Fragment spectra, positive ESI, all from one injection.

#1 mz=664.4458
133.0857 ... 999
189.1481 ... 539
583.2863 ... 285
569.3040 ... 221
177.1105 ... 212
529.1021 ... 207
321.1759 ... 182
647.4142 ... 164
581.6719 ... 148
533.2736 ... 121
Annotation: Ion formula probably C30H66NO14+. Retention time: 259 s.

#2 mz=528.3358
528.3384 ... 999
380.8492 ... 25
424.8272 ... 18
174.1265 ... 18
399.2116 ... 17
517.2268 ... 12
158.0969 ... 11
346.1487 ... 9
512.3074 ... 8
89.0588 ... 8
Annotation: Ion formula probably C37H42N3+. A better scan would help confirm this. Retention time: 258 s.

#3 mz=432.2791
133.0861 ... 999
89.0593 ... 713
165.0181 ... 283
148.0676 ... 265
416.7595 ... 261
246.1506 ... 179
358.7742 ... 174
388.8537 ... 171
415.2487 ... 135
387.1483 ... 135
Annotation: Likely Nonaethylene glycol, OCCOCCOCCOCCOCCOCCOCCOCCOCCO (C18H38O10, [M+NH4]+). A better scan would help confirm this. Retention time: 259 s.
Candidates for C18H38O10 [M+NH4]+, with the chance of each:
- 0.81 Nonaethylene glycol, OCCOCCOCCOCCOCCOCCOCCOCCOCCO
- 0.19 not listed
Peak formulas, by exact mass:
- 165.0181 C8H5O4+
- 133.0861 C6H13O3+ from *CCOCCOCCO
- 89.0593 C4H9O2+ from *CCOCCO

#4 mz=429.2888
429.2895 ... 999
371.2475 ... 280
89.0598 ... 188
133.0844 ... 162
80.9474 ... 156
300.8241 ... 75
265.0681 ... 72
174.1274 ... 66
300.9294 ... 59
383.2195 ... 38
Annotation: Fragments with one fitting formula: 174.1274 C12H16N+, 89.0598 C4H9O2+. Commonly read as 89.0598 (polyethylene glycol unit), though other structures fit. No confident formula. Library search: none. Retention time: 254 s.

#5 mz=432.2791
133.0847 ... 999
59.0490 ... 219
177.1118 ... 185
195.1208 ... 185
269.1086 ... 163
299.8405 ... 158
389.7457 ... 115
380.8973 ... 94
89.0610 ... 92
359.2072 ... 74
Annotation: Composition C18H42NO10+; not identified further. A better scan would help confirm this. Retention time: 264 s.

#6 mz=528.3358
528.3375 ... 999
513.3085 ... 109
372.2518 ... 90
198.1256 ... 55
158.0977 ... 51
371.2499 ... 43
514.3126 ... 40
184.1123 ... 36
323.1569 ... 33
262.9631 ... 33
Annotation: Ion formula probably C37H42N3+. A better scan would help confirm this. Retention time: 258 s.

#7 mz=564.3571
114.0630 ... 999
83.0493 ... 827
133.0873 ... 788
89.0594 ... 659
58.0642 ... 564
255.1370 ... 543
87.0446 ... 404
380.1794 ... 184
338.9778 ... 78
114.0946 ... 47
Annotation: Ion formula probably C24H54NO13+. Retention time: 261 s.

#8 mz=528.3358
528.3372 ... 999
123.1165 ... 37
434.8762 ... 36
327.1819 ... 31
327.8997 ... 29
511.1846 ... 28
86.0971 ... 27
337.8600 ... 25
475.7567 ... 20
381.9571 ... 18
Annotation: Ion formula probably C37H42N3+. A better scan would help confirm this. Retention time: 265 s.

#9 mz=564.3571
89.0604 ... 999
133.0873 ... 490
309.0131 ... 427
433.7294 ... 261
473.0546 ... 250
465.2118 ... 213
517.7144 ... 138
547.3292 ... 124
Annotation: Likely dodecaethylene glycol, OCCOCCOCCOCCOCCOCCOCCOCCOCCOCCOCCOCCO (C24H50O13, [M+NH4]+). Retention time: 266 s.

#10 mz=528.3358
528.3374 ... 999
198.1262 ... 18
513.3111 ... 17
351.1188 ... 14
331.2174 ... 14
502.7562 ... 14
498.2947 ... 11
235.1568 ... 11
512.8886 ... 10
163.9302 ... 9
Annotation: Ion formula probably C37H42N3+. A better scan would help confirm this. Retention time: 256 s.

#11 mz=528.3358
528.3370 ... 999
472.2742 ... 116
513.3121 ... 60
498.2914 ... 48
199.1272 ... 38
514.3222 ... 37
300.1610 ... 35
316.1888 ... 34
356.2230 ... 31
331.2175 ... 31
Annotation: Ion C37H42N3+, likely [M+H]+ of C37H41N3; structure open. Retention time: 256 s.

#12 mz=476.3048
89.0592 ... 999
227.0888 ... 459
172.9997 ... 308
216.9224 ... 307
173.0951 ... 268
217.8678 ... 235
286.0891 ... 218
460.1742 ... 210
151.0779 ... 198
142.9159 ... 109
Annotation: Likely decaethylene glycol, OCCOCCOCCOCCOCCOCCOCCOCCOCCOCCO (C20H42O11, [M+NH4]+). Some main peaks are unassigned, so the spectrum may be mixed. Retention time: 262 s.

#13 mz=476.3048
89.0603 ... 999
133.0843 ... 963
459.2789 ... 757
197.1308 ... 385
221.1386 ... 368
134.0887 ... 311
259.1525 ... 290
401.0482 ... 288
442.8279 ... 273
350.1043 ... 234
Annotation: Likely decaethylene glycol, OCCOCCOCCOCCOCCOCCOCCOCCOCCOCCO (C20H42O11, [M+NH4]+). Some main peaks are unassigned, so the spectrum may be mixed. Retention time: 257 s.

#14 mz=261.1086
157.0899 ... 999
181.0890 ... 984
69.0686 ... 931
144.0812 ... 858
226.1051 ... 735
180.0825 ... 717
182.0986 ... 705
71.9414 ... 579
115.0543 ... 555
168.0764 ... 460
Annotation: Fragments with one fitting formula: 168.0764 C7H10N3O2+. No confident formula. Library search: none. Retention time: 260 s.

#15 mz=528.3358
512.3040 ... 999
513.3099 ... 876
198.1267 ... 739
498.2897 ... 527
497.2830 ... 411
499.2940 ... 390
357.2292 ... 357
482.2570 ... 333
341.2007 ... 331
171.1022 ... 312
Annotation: Ion formula probably C37H42N3+. Retention time: 256 s.

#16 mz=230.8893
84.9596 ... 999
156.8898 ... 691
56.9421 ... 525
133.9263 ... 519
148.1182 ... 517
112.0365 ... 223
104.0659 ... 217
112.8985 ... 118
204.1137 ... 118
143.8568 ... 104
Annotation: Reads as inorganic or metal-containing ion. A better scan would help confirm this. Retention time: 262 s.

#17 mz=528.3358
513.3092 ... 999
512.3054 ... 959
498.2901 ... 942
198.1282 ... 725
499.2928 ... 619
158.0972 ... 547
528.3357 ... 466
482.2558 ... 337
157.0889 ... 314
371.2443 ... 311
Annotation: Ion formula probably C37H42N3+. Retention time: 260 s.

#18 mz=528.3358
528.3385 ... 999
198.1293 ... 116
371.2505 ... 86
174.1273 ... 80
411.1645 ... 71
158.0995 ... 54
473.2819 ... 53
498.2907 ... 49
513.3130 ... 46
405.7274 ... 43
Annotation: Ion formula probably C37H42N3+. A better scan would help confirm this. Retention time: 265 s.

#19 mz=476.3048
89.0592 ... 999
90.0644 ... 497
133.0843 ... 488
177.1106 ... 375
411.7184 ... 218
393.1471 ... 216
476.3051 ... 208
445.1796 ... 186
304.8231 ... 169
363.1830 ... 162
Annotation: Likely decaethylene glycol, OCCOCCOCCOCCOCCOCCOCCOCCOCCOCCO (C20H42O11, [M+NH4]+). Some main peaks are unassigned, so the spectrum may be mixed. Retention time: 258 s.

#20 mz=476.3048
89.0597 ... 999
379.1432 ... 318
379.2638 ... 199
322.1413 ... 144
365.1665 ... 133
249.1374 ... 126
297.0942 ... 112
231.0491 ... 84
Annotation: Likely decaethylene glycol, OCCOCCOCCOCCOCCOCCOCCOCCOCCOCCO (C20H42O11, [M+NH4]+). Retention time: 255 s.
Candidates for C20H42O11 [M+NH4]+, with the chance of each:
- 0.81 decaethylene glycol, OCCOCCOCCOCCOCCOCCOCCOCCOCCOCCO
- 0.19 not listed
Peak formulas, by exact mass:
- 249.1374 C14H19NO3+•
- 89.0597 C4H9O2+ from *CCOCCO

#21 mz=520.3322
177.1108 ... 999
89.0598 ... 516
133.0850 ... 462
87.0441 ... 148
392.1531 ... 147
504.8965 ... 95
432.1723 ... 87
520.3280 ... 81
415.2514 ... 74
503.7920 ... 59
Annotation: Ion formula probably C22H50NO12+. A better scan would help confirm this. Retention time: 255 s.

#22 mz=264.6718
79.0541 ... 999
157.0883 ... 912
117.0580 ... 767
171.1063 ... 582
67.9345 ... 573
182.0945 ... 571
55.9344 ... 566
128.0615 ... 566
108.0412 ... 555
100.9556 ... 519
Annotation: No confident formula. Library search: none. Retention time: 253 s.

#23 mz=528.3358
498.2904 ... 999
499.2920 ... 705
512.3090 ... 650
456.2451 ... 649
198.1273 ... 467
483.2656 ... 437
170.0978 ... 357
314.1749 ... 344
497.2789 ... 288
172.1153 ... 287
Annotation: Ion formula probably C37H42N3+. Retention time: 265 s.

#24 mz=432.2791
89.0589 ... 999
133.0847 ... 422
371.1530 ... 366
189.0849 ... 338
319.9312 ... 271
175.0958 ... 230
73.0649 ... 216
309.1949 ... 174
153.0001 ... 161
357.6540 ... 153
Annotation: Composition C18H42NO10+; not identified further. A better scan would help confirm this. Retention time: 257 s.

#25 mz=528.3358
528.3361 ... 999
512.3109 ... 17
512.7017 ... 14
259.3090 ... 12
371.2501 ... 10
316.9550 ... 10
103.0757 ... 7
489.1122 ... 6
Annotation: Ion formula probably C37H42N3+. A better scan would help confirm this. Retention time: 254 s.

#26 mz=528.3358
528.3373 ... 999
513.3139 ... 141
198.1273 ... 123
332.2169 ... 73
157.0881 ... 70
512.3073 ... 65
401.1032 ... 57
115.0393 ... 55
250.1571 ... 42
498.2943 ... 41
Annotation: Ion formula probably C37H42N3+. A better scan would help confirm this. Retention time: 263 s.

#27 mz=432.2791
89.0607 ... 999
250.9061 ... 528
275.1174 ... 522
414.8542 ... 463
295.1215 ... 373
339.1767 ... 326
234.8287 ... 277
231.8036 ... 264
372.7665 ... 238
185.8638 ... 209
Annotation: Composition C18H42NO10+; not identified further. A better scan would help confirm this. Some main peaks are unassigned, so the spectrum may be mixed. Retention time: 259 s.

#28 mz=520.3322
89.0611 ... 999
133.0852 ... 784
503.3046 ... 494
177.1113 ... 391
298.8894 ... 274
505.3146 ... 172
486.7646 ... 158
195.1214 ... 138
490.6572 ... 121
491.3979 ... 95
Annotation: Composition C22H50NO12+; not identified further. A better scan would help confirm this. Retention time: 260 s.

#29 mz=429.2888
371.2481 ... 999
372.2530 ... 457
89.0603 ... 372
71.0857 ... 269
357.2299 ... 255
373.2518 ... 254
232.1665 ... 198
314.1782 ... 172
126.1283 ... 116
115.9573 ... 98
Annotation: Fragments with one fitting formula: 126.1283 C8H16N+, 89.0603 C4H9O2+, 71.0857 C5H11+. Commonly read as 89.0603 (polyethylene glycol unit), though other structures fit. No confident formula. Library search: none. Retention time: 255 s.

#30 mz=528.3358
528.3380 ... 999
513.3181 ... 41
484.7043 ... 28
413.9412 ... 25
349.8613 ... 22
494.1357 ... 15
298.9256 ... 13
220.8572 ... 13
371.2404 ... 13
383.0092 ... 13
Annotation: Ion formula probably C37H42N3+. A better scan would help confirm this. Retention time: 259 s.

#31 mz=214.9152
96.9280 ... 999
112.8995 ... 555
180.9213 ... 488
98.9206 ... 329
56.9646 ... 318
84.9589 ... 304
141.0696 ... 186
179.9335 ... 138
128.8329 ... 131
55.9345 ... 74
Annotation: Reads as inorganic or metal-containing ion. Retention time: 265 s.

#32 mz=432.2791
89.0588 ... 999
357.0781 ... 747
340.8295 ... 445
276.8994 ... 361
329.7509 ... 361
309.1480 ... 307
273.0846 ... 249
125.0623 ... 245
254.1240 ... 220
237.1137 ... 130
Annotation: Composition C18H42NO10+; not identified further. A better scan would help confirm this. Some main peaks are unassigned, so the spectrum may be mixed. Retention time: 257 s.

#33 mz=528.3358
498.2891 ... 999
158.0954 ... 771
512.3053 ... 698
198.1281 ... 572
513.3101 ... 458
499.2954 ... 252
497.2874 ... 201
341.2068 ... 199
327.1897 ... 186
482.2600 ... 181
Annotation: Ion formula probably C37H42N3+. Retention time: 261 s.

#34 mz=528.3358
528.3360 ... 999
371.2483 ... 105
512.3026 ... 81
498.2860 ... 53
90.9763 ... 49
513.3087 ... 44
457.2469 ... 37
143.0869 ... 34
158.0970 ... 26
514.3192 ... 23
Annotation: Ion formula probably C37H42N3+. Retention time: 254 s.

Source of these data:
Source: Tolypocladium inflatum
Mass spectrometer: 6545 Q-TOF LC/MS
Preparation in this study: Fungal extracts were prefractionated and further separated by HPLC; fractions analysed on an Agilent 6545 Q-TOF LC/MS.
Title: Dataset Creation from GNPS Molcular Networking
